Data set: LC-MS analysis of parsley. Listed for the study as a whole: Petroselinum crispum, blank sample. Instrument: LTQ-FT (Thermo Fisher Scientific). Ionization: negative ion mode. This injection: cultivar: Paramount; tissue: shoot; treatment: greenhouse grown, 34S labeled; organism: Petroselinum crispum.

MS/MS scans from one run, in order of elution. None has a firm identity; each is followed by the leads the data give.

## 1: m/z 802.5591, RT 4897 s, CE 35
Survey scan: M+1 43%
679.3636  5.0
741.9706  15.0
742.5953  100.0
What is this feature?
Best ion formula, uncertain: C43H81NO10P-. Some main peaks are unassigned, so the spectrum may be mixed.

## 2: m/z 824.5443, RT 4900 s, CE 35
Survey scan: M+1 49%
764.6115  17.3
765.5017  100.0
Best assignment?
Best ion formula, uncertain: C45H79NO10P-. This scan alone may not settle the call.

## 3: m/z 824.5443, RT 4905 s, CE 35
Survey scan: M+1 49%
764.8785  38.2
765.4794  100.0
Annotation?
Best ion formula, uncertain: C45H79NO10P-. This scan alone may not settle the call. Some main peaks are unassigned, so the spectrum may be mixed.
